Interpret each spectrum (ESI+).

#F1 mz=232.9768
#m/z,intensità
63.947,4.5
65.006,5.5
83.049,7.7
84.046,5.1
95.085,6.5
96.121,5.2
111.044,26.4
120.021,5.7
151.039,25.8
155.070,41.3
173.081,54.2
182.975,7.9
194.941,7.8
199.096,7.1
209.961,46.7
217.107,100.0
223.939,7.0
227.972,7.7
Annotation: Unknown. Observed at 5.6 min.

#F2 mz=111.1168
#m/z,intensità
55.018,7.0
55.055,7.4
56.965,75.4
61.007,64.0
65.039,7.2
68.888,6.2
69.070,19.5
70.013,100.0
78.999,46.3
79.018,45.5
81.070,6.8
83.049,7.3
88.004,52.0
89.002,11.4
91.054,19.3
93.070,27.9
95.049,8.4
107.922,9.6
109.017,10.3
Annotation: Tentative composition C8H15+. May be an in-source fragment. Some main peaks are unassigned, so the spectrum may be mixed. Observed at 5.4 min.

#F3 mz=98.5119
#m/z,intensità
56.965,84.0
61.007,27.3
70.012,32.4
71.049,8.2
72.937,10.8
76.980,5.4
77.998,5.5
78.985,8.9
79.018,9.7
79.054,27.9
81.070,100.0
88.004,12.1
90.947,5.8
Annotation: Unknown. Observed at 5.5 min.

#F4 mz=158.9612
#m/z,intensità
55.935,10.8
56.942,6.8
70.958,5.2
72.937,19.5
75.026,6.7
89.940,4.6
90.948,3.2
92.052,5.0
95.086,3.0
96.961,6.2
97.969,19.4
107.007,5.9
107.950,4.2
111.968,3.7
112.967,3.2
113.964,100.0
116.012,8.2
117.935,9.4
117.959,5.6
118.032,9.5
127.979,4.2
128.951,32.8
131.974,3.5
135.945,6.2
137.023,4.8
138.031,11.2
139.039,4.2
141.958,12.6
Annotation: Reads as inorganic or metal-containing ion. Confidence 0.80. Observed at 5.6 min.

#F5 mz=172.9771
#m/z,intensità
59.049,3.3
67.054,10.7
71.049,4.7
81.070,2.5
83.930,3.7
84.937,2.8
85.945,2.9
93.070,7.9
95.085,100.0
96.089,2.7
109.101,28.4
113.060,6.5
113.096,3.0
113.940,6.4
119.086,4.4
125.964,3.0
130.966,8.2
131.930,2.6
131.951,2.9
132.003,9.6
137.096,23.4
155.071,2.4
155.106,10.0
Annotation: Likely iron adduct ion: FeC4H7NO3+. This scan alone may not settle the call. Confidence 0.94. Observed at 5.6 min.

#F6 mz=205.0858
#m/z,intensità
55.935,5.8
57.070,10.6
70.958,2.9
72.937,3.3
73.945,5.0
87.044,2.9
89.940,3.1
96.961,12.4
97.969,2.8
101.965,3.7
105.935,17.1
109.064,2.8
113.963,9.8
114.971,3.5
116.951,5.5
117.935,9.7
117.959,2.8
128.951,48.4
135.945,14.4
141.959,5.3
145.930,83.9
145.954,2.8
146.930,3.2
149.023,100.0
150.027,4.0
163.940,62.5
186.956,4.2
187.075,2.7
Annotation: Tentatively Monobutyl phthalate, CCCCOC(=O)c1ccccc1C(=O)O (C12H14O4, [M+H-H2O]+). Some main peaks are unassigned, so the spectrum may be mixed. Observed at 5.6 min.

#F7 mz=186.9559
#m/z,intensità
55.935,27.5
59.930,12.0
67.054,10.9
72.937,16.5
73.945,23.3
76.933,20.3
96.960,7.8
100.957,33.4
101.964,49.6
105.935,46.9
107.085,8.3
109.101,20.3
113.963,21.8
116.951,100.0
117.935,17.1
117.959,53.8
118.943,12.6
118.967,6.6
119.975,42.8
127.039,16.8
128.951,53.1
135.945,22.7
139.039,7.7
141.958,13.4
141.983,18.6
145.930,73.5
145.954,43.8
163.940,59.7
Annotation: Reads as inorganic or metal-containing ion. Confidence 0.80. Observed at 5.6 min.

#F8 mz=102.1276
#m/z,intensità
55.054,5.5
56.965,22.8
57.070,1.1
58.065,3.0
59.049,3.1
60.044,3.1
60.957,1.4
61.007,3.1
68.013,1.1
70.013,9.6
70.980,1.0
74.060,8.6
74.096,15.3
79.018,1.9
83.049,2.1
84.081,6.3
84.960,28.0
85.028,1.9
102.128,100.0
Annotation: Ion formula C6H16N+; adduct and structure open. Observed at 5.5 min.

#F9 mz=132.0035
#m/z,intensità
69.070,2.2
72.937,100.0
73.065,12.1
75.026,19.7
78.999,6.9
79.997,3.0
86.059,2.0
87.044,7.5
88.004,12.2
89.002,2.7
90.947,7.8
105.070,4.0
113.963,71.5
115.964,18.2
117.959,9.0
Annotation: No confident match or formula. Observed at 5.5 min.

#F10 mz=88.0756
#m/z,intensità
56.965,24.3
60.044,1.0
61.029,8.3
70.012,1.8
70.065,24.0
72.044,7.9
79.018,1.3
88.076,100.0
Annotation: C4H10NO+; most likely C4H9NO as [M+H]+. No structure assigned. Observed at 5.6 min.

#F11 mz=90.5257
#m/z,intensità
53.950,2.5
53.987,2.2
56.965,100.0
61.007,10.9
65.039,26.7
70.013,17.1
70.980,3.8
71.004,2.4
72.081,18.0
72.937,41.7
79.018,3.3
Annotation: Unknown. Observed at 5.6 min.

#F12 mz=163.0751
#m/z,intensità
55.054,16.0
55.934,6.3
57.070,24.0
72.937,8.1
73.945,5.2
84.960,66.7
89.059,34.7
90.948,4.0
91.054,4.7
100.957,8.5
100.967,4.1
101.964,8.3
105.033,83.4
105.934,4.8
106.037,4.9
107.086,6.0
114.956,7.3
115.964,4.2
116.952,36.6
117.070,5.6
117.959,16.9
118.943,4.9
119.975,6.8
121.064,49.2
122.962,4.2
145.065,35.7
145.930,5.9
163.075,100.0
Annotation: C10H11O2+; most likely C10H10O2 as [M+H]+. No structure assigned. Observed at 5.6 min.

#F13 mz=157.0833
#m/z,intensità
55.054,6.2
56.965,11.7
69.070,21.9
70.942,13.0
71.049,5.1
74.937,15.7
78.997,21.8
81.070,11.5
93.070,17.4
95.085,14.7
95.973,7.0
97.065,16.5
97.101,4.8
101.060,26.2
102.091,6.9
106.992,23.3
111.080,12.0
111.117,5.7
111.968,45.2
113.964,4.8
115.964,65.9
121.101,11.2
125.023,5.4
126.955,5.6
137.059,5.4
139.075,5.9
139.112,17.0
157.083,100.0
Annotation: Tentative composition C6H14NaO3+. This ion alone may not settle the call. Some main peaks are unassigned, so the spectrum may be mixed. Observed at 5.4 min.

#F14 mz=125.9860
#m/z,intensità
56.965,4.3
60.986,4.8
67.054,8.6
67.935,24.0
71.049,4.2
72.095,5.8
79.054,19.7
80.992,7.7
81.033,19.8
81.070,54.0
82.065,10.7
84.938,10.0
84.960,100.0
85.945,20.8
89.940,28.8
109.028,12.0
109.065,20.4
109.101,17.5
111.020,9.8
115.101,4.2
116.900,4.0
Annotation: Not annotated. Observed at 5.4 min.

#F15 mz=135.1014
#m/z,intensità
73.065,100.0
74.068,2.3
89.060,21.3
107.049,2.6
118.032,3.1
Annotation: [M+H]+ of C6H14O3, probably 2-(2-Ethoxyethoxy)ethanol, CCOCCOCCO. Class: Organooxygen compounds. Confidence 0.80. Observed at 5.5 min.
Possible structures for C6H14O3 [M+H]+ (probability): 2-(2-Ethoxyethoxy)ethanol, CCOCCOCCO: 80%; none of these: 20%
Annotated peaks: 73.065 C4H9O+; 89.060 C4H9O2+

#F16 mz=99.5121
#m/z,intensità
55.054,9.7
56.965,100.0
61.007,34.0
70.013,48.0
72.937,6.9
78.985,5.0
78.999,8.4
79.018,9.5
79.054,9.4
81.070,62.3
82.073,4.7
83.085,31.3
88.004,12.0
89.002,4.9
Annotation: Not annotated. Observed at 5.5 min.

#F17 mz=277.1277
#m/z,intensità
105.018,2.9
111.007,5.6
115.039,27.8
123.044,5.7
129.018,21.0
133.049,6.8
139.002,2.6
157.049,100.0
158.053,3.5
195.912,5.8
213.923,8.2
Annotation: [M+H]+ of C12H20O7, probably Triethyl citrate, CCOC(=O)CC(O)(CC(=O)OCC)C(=O)OCC. Class: Carboxylic acids and derivatives. Confidence 0.75. Observed at 5.4 min.
Possible structures for C12H20O7 [M+H]+ (probability): Triethyl citrate, CCOC(=O)CC(O)(CC(=O)OCC)C(=O)OCC: 75%; none of these: 25%
Annotated peaks: 111.007 C5H3O3+; 115.039 C5H7O3+; 123.044 C7H7O2+; 129.018 C5H5O4+; 133.049 C5H9O4+; 157.049 C7H9O4+

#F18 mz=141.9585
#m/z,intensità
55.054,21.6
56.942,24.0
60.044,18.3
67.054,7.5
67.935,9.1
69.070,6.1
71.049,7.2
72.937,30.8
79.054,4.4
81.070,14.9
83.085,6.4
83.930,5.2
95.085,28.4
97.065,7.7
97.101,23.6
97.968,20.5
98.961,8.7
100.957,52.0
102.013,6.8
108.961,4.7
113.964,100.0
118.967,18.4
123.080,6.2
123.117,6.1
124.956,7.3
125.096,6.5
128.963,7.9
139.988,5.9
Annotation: Likely iron adduct ion: FeC3H4NO2+. Confidence 0.97. Observed at 5.5 min.

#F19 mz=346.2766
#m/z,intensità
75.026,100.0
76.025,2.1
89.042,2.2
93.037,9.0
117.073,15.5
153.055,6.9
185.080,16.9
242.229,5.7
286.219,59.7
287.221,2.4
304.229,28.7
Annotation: Precursor loses C3H6 to 304.229. Candidate ion formulas, none certain: C19H40NO2S+ 0.61. The first would be C19H39NO2S as [M+H]+. If C19H40NO2S+: main product ions: 304.229 C16H34NO2S+, 286.219 C16H32NOS+, 117.073 C6H13S+, 93.037 C3H9OS+, 75.026 C3H7S+. Observed at 5.6 min.

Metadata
Organisms in the study include: Aspergillaceae sp., Meruliaceae sp.
Instrument: Q Exactive Plus
Extract: 50/50 methanol/water
Material: unwetted wood shavings
Title: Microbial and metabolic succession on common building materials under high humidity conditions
Keywords: metabolomics, built environment, wood
